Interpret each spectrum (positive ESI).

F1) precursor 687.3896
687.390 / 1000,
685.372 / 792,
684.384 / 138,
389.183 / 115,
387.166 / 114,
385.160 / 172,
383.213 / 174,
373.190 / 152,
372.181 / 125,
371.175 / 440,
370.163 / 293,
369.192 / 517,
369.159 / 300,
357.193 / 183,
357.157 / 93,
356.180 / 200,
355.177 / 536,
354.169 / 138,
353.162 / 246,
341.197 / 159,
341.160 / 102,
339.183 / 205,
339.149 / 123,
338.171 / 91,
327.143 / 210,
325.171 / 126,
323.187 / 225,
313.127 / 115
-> Ranked ion formulas (unconfirmed): C34H59N2O10S+ (score 0.13, explains 91%). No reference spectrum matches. Retention time: 6.3 min.

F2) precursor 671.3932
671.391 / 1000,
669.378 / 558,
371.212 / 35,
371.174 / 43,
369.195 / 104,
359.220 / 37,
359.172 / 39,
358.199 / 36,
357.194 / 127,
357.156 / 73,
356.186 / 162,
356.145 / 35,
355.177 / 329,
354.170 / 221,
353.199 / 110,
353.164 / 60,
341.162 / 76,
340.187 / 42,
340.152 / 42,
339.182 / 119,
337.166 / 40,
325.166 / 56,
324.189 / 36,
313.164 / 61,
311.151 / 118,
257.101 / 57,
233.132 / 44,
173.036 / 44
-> Best ion formula, uncertain: C40H56NaO7+. This ion alone may not settle the call. Retention time: 6.4 min.

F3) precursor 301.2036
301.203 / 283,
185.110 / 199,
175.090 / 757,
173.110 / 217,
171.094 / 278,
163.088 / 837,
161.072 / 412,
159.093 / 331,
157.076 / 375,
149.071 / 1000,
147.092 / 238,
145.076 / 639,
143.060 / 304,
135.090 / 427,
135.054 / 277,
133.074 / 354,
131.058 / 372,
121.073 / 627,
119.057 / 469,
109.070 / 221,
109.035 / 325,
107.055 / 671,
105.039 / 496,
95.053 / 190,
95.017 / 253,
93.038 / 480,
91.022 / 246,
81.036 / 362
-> Small ions: 157.076 C10H9N2+, 147.092 C9H11N2+, 145.076 C9H9N2+, 143.060 C9H7N2+. No formula scored well. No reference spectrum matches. Retention time: 6.4 min.

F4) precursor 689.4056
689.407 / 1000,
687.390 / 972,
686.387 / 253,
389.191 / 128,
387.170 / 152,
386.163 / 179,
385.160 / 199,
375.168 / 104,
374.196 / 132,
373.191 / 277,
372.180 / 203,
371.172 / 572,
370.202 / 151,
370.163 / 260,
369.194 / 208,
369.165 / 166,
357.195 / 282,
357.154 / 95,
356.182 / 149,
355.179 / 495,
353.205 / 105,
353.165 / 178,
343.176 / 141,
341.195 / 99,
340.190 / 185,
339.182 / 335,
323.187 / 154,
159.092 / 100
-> Ranked ion formulas (unconfirmed): C34H61N2O10S+ (score 0.20, explains 91%). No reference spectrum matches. Retention time: 6.5 min.

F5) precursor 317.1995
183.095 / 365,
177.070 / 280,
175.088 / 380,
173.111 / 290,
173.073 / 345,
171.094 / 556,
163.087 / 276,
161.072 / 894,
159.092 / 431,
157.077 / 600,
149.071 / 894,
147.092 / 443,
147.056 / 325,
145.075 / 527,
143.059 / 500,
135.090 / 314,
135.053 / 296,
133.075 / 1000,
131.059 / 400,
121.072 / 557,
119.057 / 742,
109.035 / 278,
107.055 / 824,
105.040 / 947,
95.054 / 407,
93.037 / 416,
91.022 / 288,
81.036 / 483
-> Small ions: 159.092 C10H11N2+, 147.092 C9H11N2+. Possible markers: 159.092 (tryptophan immonium). No formula scored well. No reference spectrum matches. Retention time: 6.5 min.

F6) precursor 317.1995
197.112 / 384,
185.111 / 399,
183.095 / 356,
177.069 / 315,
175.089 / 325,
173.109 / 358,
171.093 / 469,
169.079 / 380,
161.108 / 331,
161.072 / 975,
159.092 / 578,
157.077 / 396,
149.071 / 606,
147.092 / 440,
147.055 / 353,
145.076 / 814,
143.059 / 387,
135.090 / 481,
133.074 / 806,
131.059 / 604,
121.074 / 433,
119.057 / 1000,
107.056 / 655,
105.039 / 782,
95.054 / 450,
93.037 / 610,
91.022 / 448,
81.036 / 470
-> Small ions: 147.092 C9H11N2+, 145.076 C9H9N2+. No formula scored well. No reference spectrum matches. Retention time: 6.6 min.

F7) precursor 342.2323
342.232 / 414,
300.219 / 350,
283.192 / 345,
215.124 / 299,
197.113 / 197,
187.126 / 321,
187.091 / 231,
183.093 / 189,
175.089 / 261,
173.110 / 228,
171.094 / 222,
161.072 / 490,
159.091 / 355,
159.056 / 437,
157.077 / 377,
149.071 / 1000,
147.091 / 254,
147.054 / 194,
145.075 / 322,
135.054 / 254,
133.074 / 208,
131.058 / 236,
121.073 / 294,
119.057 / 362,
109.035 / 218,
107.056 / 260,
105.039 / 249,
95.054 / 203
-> No formula scored well. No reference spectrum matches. Retention time: 6.6 min.

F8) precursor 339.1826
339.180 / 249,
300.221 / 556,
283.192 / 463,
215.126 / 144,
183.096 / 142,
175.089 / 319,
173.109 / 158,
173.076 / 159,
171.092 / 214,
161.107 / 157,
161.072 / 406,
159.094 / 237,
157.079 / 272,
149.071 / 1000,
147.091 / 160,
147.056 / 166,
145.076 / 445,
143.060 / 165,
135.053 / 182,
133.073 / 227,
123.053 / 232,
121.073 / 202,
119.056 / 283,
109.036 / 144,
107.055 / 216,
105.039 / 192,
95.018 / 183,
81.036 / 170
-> Small ions: 161.107 C10H13N2+, 145.076 C9H9N2+, 143.060 C9H7N2+. No formula scored well. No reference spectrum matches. Retention time: 6.6 min.

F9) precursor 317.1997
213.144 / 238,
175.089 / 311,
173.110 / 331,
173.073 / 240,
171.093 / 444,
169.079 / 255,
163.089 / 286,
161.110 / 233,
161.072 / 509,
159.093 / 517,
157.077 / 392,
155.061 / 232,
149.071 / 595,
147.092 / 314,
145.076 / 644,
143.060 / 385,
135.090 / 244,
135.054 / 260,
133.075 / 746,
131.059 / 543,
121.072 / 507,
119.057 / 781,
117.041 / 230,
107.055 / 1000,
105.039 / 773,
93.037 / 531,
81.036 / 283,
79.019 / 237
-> Small ions: 157.077 C10H9N2+, 155.061 C10H7N2+, 147.092 C9H11N2+, 145.076 C9H9N2+, 143.060 C9H7N2+. No formula scored well. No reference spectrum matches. Retention time: 6.6 min.

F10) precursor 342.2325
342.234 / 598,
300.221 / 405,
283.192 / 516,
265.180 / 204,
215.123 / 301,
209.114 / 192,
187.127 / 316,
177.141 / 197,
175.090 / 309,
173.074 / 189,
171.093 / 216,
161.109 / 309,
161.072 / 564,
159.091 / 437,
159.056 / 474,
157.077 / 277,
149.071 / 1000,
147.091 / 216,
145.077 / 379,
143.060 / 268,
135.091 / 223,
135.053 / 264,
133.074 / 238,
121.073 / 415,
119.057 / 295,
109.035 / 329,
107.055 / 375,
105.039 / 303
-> Mass differences fit C2H2O to 300.221. No formula scored well. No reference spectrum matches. Retention time: 6.6 min.

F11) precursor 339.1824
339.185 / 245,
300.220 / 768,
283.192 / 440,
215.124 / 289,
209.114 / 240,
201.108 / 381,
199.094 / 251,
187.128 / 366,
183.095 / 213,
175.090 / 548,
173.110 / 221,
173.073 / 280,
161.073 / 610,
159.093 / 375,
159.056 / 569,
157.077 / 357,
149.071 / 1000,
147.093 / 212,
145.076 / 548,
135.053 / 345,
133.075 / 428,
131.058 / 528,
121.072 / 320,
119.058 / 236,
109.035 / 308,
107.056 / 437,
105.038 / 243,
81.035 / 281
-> Small ions: 145.076 C9H9N2+. No formula scored well. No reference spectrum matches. Retention time: 6.6 min.

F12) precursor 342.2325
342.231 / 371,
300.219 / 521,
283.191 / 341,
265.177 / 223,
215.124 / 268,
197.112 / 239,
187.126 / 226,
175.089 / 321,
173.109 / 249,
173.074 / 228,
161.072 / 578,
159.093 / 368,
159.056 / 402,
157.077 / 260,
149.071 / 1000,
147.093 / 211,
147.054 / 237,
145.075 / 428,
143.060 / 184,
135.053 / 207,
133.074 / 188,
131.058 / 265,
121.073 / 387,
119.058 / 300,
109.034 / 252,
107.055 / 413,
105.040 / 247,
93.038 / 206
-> No formula scored well. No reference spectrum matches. Retention time: 6.6 min.

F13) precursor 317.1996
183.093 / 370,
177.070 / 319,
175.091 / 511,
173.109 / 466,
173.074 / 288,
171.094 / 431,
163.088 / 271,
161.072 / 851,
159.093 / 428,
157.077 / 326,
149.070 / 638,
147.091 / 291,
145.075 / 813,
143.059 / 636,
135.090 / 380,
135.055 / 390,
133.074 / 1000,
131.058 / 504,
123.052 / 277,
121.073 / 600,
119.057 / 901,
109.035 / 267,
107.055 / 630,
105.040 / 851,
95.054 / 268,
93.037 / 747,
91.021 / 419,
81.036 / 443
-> Small ions: 157.077 C10H9N2+, 147.091 C9H11N2+. No formula scored well. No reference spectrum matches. Retention time: 6.6 min.

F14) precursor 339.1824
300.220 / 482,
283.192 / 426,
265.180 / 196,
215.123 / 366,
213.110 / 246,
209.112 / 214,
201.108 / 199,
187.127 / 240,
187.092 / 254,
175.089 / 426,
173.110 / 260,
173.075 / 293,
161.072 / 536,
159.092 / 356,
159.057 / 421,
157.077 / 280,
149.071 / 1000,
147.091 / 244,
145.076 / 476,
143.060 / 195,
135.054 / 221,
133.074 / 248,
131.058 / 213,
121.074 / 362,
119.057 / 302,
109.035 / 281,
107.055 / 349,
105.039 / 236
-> Small ions: 159.092 C10H11N2+, 145.076 C9H9N2+, 143.060 C9H7N2+. Possible markers: 159.092 (tryptophan immonium). No formula scored well. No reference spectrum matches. Retention time: 6.7 min.

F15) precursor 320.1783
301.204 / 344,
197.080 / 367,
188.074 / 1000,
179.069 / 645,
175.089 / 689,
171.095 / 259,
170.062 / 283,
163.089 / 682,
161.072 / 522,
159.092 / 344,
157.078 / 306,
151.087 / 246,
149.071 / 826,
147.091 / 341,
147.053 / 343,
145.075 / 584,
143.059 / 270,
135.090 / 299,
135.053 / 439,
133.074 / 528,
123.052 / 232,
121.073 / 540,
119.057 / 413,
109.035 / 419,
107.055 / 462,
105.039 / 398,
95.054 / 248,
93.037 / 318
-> Small ions: 159.092 C10H11N2+, 147.091 C9H11N2+. Possible markers: 159.092 (tryptophan immonium). No formula scored well. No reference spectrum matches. Retention time: 6.7 min.

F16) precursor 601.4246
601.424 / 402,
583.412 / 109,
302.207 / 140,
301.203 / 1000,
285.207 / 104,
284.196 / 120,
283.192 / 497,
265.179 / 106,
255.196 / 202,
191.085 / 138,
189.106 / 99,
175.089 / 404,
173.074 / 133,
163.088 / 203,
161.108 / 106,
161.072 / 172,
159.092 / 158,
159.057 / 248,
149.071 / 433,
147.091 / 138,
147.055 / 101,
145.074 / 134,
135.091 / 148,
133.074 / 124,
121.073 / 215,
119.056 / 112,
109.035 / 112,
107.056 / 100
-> Mass differences fit H2O to 583.412. Small ions: 161.108 C10H13N2+, 159.092 C10H11N2+, 147.091 C9H11N2+, 135.091 C8H11N2+. Possible markers: 159.092 (tryptophan immonium). No formula scored well. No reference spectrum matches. Retention time: 6.7 min.

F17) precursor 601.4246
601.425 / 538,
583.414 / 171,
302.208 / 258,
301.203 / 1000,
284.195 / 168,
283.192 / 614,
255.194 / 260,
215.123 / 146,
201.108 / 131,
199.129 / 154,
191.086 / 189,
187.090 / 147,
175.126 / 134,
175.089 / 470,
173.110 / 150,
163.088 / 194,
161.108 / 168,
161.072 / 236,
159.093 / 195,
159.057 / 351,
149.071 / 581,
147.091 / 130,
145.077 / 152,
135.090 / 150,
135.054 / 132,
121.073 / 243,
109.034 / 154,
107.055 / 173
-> Mass differences fit H2O to 583.414. Small ions: 161.108 C10H13N2+, 147.091 C9H11N2+. No formula scored well. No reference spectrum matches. Retention time: 6.7 min.

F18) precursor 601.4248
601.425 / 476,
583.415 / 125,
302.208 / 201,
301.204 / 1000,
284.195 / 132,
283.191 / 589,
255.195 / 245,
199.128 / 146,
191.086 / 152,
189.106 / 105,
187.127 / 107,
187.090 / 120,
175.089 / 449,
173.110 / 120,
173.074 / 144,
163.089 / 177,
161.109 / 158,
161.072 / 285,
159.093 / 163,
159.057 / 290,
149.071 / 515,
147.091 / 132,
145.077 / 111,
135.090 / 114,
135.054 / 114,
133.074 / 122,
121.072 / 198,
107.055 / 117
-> Mass differences fit H2O to 583.415. Small ions: 147.091 C9H11N2+. No formula scored well. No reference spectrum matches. Retention time: 6.8 min.

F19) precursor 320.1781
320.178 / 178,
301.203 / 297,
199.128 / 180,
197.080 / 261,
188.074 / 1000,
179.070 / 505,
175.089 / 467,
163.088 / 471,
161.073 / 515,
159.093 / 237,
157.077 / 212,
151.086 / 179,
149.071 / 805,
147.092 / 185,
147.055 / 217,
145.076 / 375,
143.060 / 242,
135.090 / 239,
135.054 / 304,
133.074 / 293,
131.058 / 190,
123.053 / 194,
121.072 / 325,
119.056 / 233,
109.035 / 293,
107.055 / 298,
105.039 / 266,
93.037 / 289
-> Small ions: 151.086 C8H11N2O+, 147.092 C9H11N2+, 145.076 C9H9N2+, 143.060 C9H7N2+. No formula scored well. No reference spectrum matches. Retention time: 6.8 min.

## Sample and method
Mass spectrometer: maXis
Run details: method: C18 reverse phase, ESI positive, maXis; extract: dichloromethane-methanol (1:1); run type: standard
Data set: Sarcophyton coral samples from Palau
Keywords: coral
